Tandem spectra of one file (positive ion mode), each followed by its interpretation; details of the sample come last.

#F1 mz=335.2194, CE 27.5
56.9657 0.011
57.0342 0.015 <C3H5O+>
67.0550 0.045 <C5H7+>
69.0706 0.015 <C5H9+>
79.0550 0.036 <C6H7+>
81.0705 0.049 <C6H9+>
91.0548 0.023 <C7H7+>
93.0706 0.040 <C7H9+>
95.0860 0.041 <C7H11+>
105.0702 0.019 <C8H9+>
107.0860 0.018 <C8H11+>
109.1015 0.019 <C8H13+>
119.0858 0.018 <C9H11+>
121.1015 0.012 <C9H13+>
131.0859 0.012 <C10H11+>
135.1170 0.012 <C10H15+>
147.1170 0.012 <C11H15+>
335.2196 1.000 <C18H32NaO4+ (precursor)>
Interpretation: C18H32NaO4+; most likely C18H32O4 as [M+Na]+. No structure assigned. Estimated probability 0.76.

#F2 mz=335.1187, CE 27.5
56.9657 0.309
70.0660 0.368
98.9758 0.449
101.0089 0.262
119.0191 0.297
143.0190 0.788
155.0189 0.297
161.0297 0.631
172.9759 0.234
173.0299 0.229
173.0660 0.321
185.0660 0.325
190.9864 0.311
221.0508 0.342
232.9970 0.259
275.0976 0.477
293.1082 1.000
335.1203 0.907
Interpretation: Neutral losses: C2H2O to 293.1082, C2H4O2 to 275.0976, C6H10O5 to 173.0660.

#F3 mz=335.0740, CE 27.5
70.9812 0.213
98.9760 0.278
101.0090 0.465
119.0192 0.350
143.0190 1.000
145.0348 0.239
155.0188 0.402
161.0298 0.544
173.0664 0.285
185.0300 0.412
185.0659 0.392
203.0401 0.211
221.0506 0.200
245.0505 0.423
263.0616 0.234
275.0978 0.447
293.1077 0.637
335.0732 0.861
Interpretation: Unknown.

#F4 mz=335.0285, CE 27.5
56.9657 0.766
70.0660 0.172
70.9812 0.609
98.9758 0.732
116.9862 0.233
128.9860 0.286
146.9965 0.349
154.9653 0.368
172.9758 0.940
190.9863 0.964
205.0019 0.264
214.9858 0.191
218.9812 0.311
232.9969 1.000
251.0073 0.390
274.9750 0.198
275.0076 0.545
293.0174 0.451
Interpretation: Probably not a sample metabolite as such: calcium adduct ion, CaC10H15O10+. Estimated probability 0.80.

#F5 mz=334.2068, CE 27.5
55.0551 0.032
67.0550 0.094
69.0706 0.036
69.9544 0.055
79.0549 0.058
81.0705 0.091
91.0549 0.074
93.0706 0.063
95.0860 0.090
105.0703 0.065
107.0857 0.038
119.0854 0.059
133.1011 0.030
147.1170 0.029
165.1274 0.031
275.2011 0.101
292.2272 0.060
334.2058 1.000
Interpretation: Fragments with one fitting formula: 133.1011 C10H13+, 119.0854 C9H11+, 107.0857 C8H11+, 105.0703 C8H9+, 95.0860 C7H11+, 93.0706 C7H9+, 91.0549 C7H7+, 81.0705 C6H9+, 79.0549 C6H7+, 69.0706 C5H9+.

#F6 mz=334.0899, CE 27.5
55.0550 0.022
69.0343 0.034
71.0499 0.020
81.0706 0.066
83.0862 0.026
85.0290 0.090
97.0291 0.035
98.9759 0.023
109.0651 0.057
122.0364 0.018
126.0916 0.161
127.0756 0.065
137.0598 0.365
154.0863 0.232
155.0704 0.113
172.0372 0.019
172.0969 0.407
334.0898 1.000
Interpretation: Fragments with one fitting formula: 172.0969 C8H14NO3+, 155.0704 C8H11O3+, 154.0863 C8H12NO2+, 127.0756 C7H11O2+, 126.0916 C7H12NO+, 109.0651 C7H9O+, 97.0291 C5H5O2+, 85.0290 C4H5O2+, 83.0862 C6H11+, 81.0706 C6H9+. Ranked ion formulas (unconfirmed): C14H17NNaO7+, score 0.28.

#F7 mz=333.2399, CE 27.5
57.0707 0.015 <C4H9+>
62.9478 0.006
67.0549 0.008 <C5H7+>
69.0704 0.007 <C5H9+>
81.0704 0.011 <C6H9+>
89.0601 0.017
95.0857 0.010 <C7H11+>
98.9847 0.056
119.0856 0.007 <C9H11+>
151.0965 0.011
258.8595 0.005
333.2399 1.000 <C19H34NaO3+ (precursor)>
Interpretation: [M+Na]+ of C19H34O3; best candidate, uncertain: S-Methoprene, COC(C)(C)CCCC(C)CC=CC(C)=CC(=O)OC(C)C. Estimated probability 0.65.
Possible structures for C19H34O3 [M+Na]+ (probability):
  S-Methoprene, COC(C)(C)CCCC(C)CC=CC(C)=CC(=O)OC(C)C, p=0.65
  something else, p=0.35

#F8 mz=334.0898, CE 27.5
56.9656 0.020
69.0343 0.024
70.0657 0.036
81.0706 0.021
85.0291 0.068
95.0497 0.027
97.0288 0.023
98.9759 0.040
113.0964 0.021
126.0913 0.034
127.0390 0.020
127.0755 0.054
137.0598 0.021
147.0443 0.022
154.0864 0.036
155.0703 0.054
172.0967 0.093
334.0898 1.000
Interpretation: Fragments with one fitting formula: 155.0703 C8H11O3+, 154.0864 C8H12NO2+, 127.0755 C7H11O2+, 127.0390 C6H7O3+, 126.0913 C7H12NO+, 113.0964 C7H13O+, 97.0288 C5H5O2+, 95.0497 C6H7O+, 85.0291 C4H5O2+, 81.0706 C6H9+, 70.0657 C4H8N+.

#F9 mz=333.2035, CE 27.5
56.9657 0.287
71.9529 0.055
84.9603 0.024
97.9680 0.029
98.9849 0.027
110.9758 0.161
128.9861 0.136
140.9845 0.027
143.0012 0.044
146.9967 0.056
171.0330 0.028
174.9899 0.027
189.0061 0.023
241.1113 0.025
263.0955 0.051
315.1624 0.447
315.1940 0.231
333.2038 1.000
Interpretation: Tentative composition C18H30NaO4+. The call may need more than this one scan.

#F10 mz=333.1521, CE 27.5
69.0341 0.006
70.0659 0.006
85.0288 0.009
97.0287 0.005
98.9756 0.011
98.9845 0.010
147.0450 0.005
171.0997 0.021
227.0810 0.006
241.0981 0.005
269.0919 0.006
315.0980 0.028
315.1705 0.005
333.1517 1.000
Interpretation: Neutral losses: C6H10O5 to 171.0997. Fragments with one fitting formula: 97.0287 C5H5O2+, 85.0288 C4H5O2+, 70.0659 C4H8N+, 69.0341 C4H5O+.

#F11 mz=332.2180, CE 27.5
60.0452 0.190 <C2H6NO+>
81.0705 0.035
86.0608 0.045 <C4H8NO+>
86.0971 0.729 <C5H12N+>
87.0448 0.043 <C4H7O2+>
87.0559 0.151 <C3H7N2O+>
98.0605 0.034
98.9759 0.033
98.9846 0.053
104.0709 0.037
128.1071 0.084 <C7H14NO+>
132.1020 0.052 <C6H14NO2+>
137.0599 0.036
173.1286 1.000 <C8H17N2O2+>
201.1235 0.369 <C9H17N2O3+>
211.1324 0.035
251.0857 0.053
314.1975 0.164
Interpretation: Tentatively Ser-Ile-Leu, CCC(C)C(NC(=O)C(N)CO)C(=O)NC(CC(C)C)C(=O)O or a related isomer (C15H29N3O5, [M+H]+). Estimated probability 0.51.
Possible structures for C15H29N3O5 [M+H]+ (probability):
  Ser-Ile-Ile, CCC(C)C(NC(=O)C(NC(=O)C(N)CO)C(C)CC)C(=O)O, p=0.16
  Ser-Ile-Leu, CCC(C)C(NC(=O)C(N)CO)C(=O)NC(CC(C)C)C(=O)O, p=0.10
  Ser-Leu-Leu, CC(C)CC(NC(=O)C(CC(C)C)NC(=O)C(N)CO)C(=O)O, p=0.04
  Ser-Leu-Ile, CCC(C)C(NC(=O)C(CC(C)C)NC(=O)C(N)CO)C(=O)O, p=0.04
  something else, p=0.66

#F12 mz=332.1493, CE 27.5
86.0607 0.060 <C4H8NO+>
87.0447 0.051 <C4H7O2+>
98.0606 0.160 <C5H8NO+>
137.0598 1.000 <C8H9O2+>
147.0442 0.050 <C9H7O2+>
154.0864 0.142 <C8H12NO2+>
164.0707 0.073 <C9H10NO2+>
179.0704 0.409 <C10H11O3+>
189.0546 0.116 <C11H9O3+>
195.0806 0.066 <C14H11O+>
200.1282 0.078 <C10H18NO3+>
221.0809 0.119 <C12H13O4+>
241.0858 0.136 <C15H13O3+ (C3H9NO2 lost)>
252.1596 0.069
288.1806 0.218
314.1963 0.077
315.1221 0.055
332.1492 0.141 <C18H22NO5+ (precursor)>
Interpretation: C18H22NO5+; most likely C18H21NO5 as [M+H]+. No structure assigned. Estimated probability 0.84.
Possible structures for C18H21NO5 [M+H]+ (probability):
  COc1cc(CCC(=O)NCCc2ccc(O)c(O)c2)ccc1O, p=0.21
  something else, p=0.79

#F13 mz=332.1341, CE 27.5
69.0343 0.082 <C4H5O+>
85.0291 0.099 <C4H5O2+>
97.0289 0.044 <C5H5O2+>
98.9759 0.054
106.0656 0.059 <C7H8N+>
108.0812 1.000 <C7H10N+>
123.0679 0.042
124.0760 0.174 <C7H10NO+>
127.0394 0.039
134.0603 0.111 <C8H8NO+>
136.0758 0.136 <C8H10NO+>
152.0707 0.756 <C8H10NO2+>
161.0449 0.037
170.0812 0.100 <C8H12NO3+>
242.0735 0.035
251.0788 0.036
314.1234 0.386 <C14H20NO7+ (H2O lost)>
332.1342 0.734 <C14H22NO8+ (precursor)>
Interpretation: Tentatively Pyridoxine + O-Hex, Cc1ncc(COC2OC(CO)C(O)C(O)C2O)c(CO)c1O or a related isomer (C14H21NO8, [M+H]+). Estimated probability 0.67.
Possible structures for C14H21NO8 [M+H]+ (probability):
  Pyridoxine + O-Hex, Cc1ncc(COC2OC(CO)C(O)C(O)C2O)c(CO)c1O, p=0.24
  Cc1ncc(COCC2OC(O)C(O)C(O)C2O)c(CO)c1O, p=0.06
  Cc1ncc(COC2(CO)OC(CO)C(O)C2O)c(CO)c1O, p=0.04
  something else, p=0.66

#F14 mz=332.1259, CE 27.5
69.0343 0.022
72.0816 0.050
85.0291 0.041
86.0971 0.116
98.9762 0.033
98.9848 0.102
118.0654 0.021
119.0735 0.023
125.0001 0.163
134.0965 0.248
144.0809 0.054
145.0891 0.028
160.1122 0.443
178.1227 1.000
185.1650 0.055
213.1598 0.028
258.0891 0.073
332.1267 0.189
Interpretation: Fragments with one fitting formula: 160.1122 C11H14N+, 144.0809 C10H10N+, 134.0965 C9H12N+, 86.0971 C5H12N+. Ranked ion formulas (unconfirmed): C14H23NO6P+, score 0.10.

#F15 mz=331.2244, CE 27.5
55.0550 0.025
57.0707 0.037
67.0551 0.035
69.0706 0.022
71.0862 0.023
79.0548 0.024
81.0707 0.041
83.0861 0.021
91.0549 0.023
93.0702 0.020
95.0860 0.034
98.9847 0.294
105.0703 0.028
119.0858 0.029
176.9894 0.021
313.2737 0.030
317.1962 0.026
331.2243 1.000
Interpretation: Fragments with one fitting formula: 119.0858 C9H11+, 105.0703 C8H9+, 95.0860 C7H11+, 93.0702 C7H9+, 91.0549 C7H7+, 83.0861 C6H11+, 81.0707 C6H9+, 79.0548 C6H7+, 71.0862 C5H11+, 69.0706 C5H9+. Ranked ion formulas (unconfirmed): C19H32NaO3+, score 0.32.

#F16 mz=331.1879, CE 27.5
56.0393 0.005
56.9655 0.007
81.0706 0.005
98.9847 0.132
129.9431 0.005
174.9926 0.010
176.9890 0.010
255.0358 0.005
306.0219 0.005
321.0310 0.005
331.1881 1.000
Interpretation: Tentative composition C18H28NaO4+. Estimated probability 0.78.

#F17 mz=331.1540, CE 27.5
69.0707 0.126 <C5H9+>
91.0549 0.150 <C7H7+>
97.0654 0.193 <C6H9O+>
98.9847 1.000
137.0598 0.351 <C8H9O2+>
151.0755 0.442 <C9H11O2+>
161.0600 0.089 <C10H9O2+>
163.0754 0.104 <C10H11O2+>
167.0855 0.082 <C13H11+>
176.9893 0.099
189.0910 0.196 <C12H13O2+>
195.0806 0.107 <C14H11O+>
227.1069 0.139 <C15H15O2+>
255.1015 0.143 <C16H15O3+ (C3H8O2 lost)>
261.1312 0.110
285.1126 0.114 <C17H17O4+ (C2H6O lost)>
287.1277 0.253 <C17H19O4+ (C2H4O lost)>
313.1430 0.081
Interpretation: C19H23O5+; most likely C19H22O5 as [M+H]+. No structure assigned. Estimated probability 0.83.

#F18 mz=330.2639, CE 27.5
55.0551 0.165 <C4H7+>
67.0551 0.337 <C5H7+>
69.0707 0.238 <C5H9+>
71.0864 0.102 <C5H11+>
79.0549 0.180 <C6H7+>
81.0706 0.264 <C6H9+>
91.0548 0.173 <C7H7+>
93.0704 0.252 <C7H9+>
95.0861 0.401 <C7H11+>
98.9847 1.000
99.0810 0.101 <C6H11O+>
105.0704 0.105 <C8H9+>
107.0860 0.133 <C8H11+>
113.0964 0.172 <C7H13O+>
121.1015 0.263 <C9H13+>
139.1117 0.105 <C9H15O+>
277.2164 0.225 <C18H29O2+ (2 H2O + NH3 lost)>
295.2263 0.209
Interpretation: C18H36NO4+; most likely C18H32O4 as [M+NH4]+. No structure assigned. Estimated probability 0.92.

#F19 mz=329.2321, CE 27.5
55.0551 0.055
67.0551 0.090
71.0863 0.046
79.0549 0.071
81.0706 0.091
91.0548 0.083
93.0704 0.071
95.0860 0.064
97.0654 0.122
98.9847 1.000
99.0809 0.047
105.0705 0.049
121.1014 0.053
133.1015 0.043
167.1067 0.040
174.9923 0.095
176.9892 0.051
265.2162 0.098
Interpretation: Tentative composition C18H33O5+. Much of the strong signal is not assigned to this ion.

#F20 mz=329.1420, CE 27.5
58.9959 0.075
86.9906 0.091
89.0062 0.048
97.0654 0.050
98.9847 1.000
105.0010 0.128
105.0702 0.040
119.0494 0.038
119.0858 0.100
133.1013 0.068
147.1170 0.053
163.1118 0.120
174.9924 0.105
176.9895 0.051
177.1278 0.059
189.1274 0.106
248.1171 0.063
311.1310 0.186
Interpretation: Fragments with one fitting formula: 163.1118 C11H15O+, 147.1170 C11H15+, 133.1013 C10H13+, 119.0858 C9H11+.

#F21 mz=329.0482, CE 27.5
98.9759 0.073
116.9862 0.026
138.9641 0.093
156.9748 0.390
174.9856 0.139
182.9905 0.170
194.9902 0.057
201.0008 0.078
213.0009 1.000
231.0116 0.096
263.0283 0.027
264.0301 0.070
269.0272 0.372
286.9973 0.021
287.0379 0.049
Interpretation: Neutral losses: C2H4O2 to 269.0272, C6H10O4 to 182.9905. Ranked ion formulas (unconfirmed): C11H14NaO10+, score 0.19.

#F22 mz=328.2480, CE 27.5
55.0551 0.125 <C4H7+>
67.0550 0.319 <C5H7+>
69.0707 0.104 <C5H9+>
79.0549 0.133 <C6H7+>
81.0705 0.248 <C6H9+>
91.0547 0.159 <C7H7+>
93.0704 0.151 <C7H9+>
95.0496 0.081 <C6H7O+>
95.0860 0.160 <C7H11+>
98.9847 1.000
105.0704 0.163 <C8H9+>
107.0860 0.198 <C8H11+>
109.1015 0.253 <C8H13+>
133.1013 0.256 <C10H13+>
151.1118 0.209 <C10H15O+>
174.9922 0.089
275.2007 0.244 <C18H27O2+ (2 H2O + NH3 lost)>
293.2108 0.229
Interpretation: C18H34NO4+; most likely C18H30O4 as [M+NH4]+. No structure assigned. Estimated probability 0.97.

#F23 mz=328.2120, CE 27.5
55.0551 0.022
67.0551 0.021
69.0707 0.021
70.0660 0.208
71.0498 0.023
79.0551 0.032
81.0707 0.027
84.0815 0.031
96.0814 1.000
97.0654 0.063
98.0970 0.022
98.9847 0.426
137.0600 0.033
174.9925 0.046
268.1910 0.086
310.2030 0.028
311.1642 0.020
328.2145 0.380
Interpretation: Fragments with one fitting formula: 97.0654 C6H9O+, 96.0814 C6H10N+.

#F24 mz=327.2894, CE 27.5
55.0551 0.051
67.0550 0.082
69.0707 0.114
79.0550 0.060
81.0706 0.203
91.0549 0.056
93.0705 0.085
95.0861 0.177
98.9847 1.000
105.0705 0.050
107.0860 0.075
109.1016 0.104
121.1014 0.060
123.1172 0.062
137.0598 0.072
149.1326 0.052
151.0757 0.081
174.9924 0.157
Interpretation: C20H39O3+; most likely C20H38O3 as [M+H]+. No structure assigned. Much of the strong signal is not assigned to this ion.

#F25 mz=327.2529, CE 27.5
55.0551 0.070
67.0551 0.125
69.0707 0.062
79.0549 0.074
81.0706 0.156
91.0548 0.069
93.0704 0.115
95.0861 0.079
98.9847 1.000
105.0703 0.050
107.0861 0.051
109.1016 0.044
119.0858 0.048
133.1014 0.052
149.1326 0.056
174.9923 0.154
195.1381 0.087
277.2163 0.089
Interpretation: Ion formula C19H35O4+; adduct and structure open. Much of the strong signal is not assigned to this ion.

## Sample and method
Source given for the study: Boehmeria nivea
MS platform: Q Exactive
Study: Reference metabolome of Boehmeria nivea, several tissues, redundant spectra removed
